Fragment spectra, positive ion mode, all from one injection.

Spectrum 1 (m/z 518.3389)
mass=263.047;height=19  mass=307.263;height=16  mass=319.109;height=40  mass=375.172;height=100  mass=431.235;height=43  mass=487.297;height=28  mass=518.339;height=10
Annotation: Precursor loses CH5N to 487.297. Ranked ion formulas (unconfirmed): C30H49NO4P+, score 0.39. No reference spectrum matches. Eluted at 6.4 min.

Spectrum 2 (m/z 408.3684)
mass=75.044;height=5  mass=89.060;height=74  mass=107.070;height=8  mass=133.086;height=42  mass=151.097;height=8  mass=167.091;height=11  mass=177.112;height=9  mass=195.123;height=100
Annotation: Peaks explained: 195.123 C8H19O5+, 167.091 C6H15O5+, 151.097 C6H15O4+, 107.070 C4H11O3+. [M+NH4]+ of C22H46O5; a weak lead is 2-[2-[2-(2-tetradecoxyethoxy)ethoxy]ethoxy]ethanol, CCCCCCCCCCCCCCOCCOCCOCCOCCO or something close to it. Class: Organooxygen compounds. Eluted at 6.4 min.
Chance of each structure for C22H46O5 [M+NH4]+: 2-[2-[2-(2-tetradecoxyethoxy)ethoxy]ethoxy]ethanol, CCCCCCCCCCCCCCOCCOCCOCCOCCO (0.63) | not listed (0.37)

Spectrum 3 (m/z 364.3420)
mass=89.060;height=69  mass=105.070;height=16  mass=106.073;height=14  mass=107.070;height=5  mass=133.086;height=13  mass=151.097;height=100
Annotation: Fragment formulas: 151.097 C6H15O4+, 107.070 C4H11O3+, 105.070 C8H9+. [M+NH4]+ of C20H42O4; a weak lead is 2-[2-(2-tetradecoxyethoxy)ethoxy]ethanol, CCCCCCCCCCCCCCOCCOCCOCCO or something close to it. Class: Organooxygen compounds. Eluted at 6.4 min.
Chance of each structure for C20H42O4 [M+NH4]+: 2-[2-(2-tetradecoxyethoxy)ethoxy]ethanol, CCCCCCCCCCCCCCOCCOCCOCCO (0.58) | not listed (0.42)

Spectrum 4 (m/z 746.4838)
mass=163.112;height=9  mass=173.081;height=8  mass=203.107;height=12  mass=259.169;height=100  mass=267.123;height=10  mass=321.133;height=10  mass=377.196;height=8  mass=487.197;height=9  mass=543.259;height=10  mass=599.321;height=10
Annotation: Main product ions: 321.133 C17H21O6+, 267.123 C14H19O5+, 259.169 C17H23O2+, 203.107 C13H15O2+. Likely formula C42H64O10 ([M+NH4]+, ion C42H68NO10+). Eluted at 6.4 min.
Chance of each structure for C42H64O10 [M+NH4]+: CC(C)(C)c1cc(CCC(=O)OCC(CO)(COCCC(=O)O)COC(=O)CCc2cc(C(C)(C)C)c(O)c(C(C)(C)C)c2)cc(C(C)(C)C)c1O (in silico) (0.07) | CC(C)(C)c1cc(CCC(=O)OCC(CO)(COC(=O)CCO)COC(=O)CCc2cc(C(C)(C)C)c(O)c(C(C)(C)C)c2)cc(C(C)(C)C)c1O (in silico) (0.05) | not listed (0.88)

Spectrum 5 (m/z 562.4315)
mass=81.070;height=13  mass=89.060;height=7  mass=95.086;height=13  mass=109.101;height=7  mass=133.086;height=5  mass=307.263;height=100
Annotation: Fragment formulas: 307.263 C20H35O2+, 109.101 C8H13+, 95.086 C7H11+, 81.070 C6H9+. [M+NH4]+ of C30H56O8; a weak lead is CCCCCC=CCC=CCCCCCCCC(=O)OCCOCCOCCOCCOCCOCCO or something close to it. Class: Fatty Acyls. Eluted at 6.4 min.
Chance of each structure for C30H56O8 [M+NH4]+: CCCCCC=CCC=CCCCCCCCC(=O)OCCOCCOCCOCCOCCOCCO (0.65) | not listed (0.35)

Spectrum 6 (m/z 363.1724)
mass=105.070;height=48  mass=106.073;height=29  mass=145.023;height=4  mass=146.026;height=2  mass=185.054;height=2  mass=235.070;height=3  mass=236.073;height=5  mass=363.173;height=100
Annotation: Small ions: 105.070 C8H9+. Ranked ion formulas (unconfirmed): C19H27N2O3S+, score 0.13. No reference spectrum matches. Eluted at 6.4 min.

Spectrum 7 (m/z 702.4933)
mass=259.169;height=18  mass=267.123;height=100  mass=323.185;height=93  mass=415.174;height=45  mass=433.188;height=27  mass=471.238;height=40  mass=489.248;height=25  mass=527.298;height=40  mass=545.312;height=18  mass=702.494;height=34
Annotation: [M+NH4]+ of C41H64O8; a weak lead is COCC(COC)(COC(=O)CCc1cc(C(C)(C)C)c(O)c(C(C)(C)C)c1)COC(=O)CCc1cc(C(C)(C)C)c(O)c(C(C)(C)C)c1 or something close to it. Eluted at 6.4 min.

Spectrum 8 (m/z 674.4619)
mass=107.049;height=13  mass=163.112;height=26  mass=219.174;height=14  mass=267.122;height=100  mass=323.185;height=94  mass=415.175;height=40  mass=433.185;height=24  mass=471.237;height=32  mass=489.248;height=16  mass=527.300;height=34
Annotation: Fragment formulas: 323.185 C18H27O5+, 267.122 C14H19O5+. [M+NH4]+ of C39H60O8, probably CC(C)(C)c1cc(CCC(=O)OCC(CO)(CO)COC(=O)CCc2cc(C(C)(C)C)c(O)c(C(C)(C)C)c2)cc(C(C)(C)C)c1O. Class: Benzene and substituted derivatives. Eluted at 6.4 min.
Chance of each structure for C39H60O8 [M+NH4]+: CC(C)(C)c1cc(CCC(=O)OCC(CO)(CO)COC(=O)CCc2cc(C(C)(C)C)c(O)c(C(C)(C)C)c2)cc(C(C)(C)C)c1O (0.77) | not listed (0.23)

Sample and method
Sample origin: Homo sapiens
MS platform: Q Exactive
Study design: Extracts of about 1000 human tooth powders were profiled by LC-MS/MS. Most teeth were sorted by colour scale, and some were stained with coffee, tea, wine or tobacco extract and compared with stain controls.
Clinical group: no disease reported
Material: tooth powder
Method: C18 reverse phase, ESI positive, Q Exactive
Extract: methanol-water (1:1)
Project: phase2 1000 teeth
